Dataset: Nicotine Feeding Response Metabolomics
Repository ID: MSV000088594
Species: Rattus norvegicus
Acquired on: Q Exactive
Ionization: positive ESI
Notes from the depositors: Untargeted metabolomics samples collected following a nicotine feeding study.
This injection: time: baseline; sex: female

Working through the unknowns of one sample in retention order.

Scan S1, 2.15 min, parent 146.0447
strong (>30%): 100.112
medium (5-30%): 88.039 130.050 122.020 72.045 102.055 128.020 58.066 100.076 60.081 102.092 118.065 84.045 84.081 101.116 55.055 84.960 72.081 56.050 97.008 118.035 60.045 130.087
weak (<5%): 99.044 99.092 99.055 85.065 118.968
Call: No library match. No formula scored well. Precursor loses CO2 to 102.055, C2H2O3 to 72.045. Low-mass fragments fit 130.050 C5H8NO3+, 88.039 C3H6NO2+, 72.045 C3H6NO+.

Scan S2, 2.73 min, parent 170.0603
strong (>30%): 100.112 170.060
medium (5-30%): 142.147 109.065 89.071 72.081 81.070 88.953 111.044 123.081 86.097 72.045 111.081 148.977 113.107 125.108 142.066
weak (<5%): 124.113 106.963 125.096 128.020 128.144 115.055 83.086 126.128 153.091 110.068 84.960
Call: The ion is C11H8NO+. Another ion of the same compound would help confirm this. Much of the strong signal is not assigned to this ion.

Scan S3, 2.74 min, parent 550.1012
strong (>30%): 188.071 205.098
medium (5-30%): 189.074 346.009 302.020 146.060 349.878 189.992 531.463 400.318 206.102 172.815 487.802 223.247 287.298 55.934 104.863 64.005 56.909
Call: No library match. Tentative formulas, best first: C16H28N3O14S2+ (60% of fragment height).

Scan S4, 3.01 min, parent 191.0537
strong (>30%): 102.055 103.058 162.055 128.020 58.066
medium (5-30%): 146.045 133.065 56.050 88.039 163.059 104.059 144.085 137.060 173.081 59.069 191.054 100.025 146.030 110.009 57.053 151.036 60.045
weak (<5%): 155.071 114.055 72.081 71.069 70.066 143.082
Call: Ion formula probably C10H8NO3+. The selected precursor is its M+1 isotope peak.

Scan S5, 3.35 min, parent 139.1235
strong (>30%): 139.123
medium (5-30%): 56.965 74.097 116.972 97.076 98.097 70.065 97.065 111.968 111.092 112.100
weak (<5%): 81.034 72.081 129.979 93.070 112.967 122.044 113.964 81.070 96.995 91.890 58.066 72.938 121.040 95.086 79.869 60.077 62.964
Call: Ion formula probably C8H15N2+. The call may need more than this one scan.

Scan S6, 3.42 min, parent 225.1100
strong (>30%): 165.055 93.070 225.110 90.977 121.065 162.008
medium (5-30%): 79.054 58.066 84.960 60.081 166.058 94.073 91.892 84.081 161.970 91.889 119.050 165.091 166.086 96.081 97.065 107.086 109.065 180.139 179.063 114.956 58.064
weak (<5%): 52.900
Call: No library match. No formula scored well. Low-mass fragments fit 84.081 C5H10N+, 60.081 C3H10N+, 58.066 C3H8N+.

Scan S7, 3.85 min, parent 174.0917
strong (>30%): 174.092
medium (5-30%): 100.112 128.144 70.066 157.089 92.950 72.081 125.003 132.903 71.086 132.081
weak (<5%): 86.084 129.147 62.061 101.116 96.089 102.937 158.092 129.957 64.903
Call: Ion formula probably C11H12NO+. This scan alone may not settle the call.

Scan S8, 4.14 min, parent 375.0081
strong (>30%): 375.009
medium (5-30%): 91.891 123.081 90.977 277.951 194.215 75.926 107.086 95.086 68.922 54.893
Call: Reads as inorganic or metal-containing ion. (p = 0.65)

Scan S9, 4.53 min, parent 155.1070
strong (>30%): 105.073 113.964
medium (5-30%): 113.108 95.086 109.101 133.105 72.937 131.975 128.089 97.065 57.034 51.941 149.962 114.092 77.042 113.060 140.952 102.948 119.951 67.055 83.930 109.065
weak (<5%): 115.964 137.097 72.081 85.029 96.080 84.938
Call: Likely formula C9H14O2 ([M+H]+, ion C9H15O2+). Much of the strong signal is not assigned to this ion.

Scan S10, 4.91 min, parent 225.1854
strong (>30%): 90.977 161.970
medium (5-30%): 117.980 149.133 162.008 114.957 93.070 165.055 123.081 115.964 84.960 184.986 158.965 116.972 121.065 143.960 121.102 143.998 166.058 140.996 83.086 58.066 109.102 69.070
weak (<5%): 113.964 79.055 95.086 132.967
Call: The ion is C14H25O2+. This scan alone may not settle the call. Much of the strong signal is not assigned to this ion.

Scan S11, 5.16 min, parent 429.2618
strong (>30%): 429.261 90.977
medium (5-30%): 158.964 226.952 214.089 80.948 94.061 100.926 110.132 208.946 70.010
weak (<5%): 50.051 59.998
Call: Ion formula probably C24H38NaO5+. Another ion of the same compound would help confirm this. Much of the strong signal is not assigned to this ion.

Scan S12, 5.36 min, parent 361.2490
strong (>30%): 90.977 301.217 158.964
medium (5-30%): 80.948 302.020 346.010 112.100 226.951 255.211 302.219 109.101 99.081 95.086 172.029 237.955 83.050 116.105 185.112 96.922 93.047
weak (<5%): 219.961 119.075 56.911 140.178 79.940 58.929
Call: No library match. No formula scored well. Low-mass fragments fit 109.101 C8H13+, 99.081 C6H11O+, 95.086 C7H11+.

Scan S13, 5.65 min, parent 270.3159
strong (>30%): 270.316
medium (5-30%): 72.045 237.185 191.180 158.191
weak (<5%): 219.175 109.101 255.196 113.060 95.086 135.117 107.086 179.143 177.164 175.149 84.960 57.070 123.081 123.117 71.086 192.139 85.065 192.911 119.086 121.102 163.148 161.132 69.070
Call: Ion formula probably C18H40N+. This scan alone may not settle the call.

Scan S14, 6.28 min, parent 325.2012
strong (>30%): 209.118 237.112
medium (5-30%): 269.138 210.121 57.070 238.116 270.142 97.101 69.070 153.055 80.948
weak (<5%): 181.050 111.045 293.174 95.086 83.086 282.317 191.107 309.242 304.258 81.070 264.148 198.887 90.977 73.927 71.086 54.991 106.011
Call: Likely formula C18H28O5 ([M+H]+, ion C18H29O5+). (p = 0.80)

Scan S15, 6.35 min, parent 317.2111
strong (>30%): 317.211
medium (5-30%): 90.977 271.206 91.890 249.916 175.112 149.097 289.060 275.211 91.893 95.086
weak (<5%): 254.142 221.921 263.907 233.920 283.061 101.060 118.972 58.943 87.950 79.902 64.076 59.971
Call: Ion formula probably C20H29O3+.

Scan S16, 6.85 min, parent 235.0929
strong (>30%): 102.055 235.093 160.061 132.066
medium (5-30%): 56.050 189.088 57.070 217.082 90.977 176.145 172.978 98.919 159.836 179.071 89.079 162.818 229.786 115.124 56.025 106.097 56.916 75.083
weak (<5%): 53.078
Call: [M+H]+ of C8H14N2O6; best candidate, uncertain: Ethylenediaminetriacetic acid, O=C(O)CNCCN(CC(=O)O)CC(=O)O. (p = 0.67).
Structure candidates for C8H14N2O6 [M+H]+, most likely first: Ethylenediaminetriacetic acid, O=C(O)CNCCN(CC(=O)O)CC(=O)O (0.67); not listed (0.33)

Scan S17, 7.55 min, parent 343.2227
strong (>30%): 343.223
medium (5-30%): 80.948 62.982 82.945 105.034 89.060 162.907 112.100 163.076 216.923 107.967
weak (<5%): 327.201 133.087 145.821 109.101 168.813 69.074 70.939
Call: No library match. No formula scored well. Low-mass fragments fit 133.087 C6H13O3+, 109.101 C8H13+, 89.060 C4H9O2+. Possible markers: 133.087 (polyethylene glycol unit), 89.060 (polyethylene glycol unit).

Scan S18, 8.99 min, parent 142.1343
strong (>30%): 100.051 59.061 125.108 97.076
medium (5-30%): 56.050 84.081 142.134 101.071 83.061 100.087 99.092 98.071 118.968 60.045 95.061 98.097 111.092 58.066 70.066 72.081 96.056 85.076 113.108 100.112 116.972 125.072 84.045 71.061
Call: The ion is C7H16N3+. (p = 0.96)

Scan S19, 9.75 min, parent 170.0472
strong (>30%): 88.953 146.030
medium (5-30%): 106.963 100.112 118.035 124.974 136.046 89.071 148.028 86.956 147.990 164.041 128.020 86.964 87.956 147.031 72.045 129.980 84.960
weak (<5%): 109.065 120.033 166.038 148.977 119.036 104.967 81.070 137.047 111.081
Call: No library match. No formula scored well.

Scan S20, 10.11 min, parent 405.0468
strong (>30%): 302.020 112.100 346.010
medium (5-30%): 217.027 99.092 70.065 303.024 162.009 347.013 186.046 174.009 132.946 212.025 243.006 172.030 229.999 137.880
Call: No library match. No formula scored well. Low-mass fragments fit 99.092 C5H11N2+, 70.065 C4H8N+.
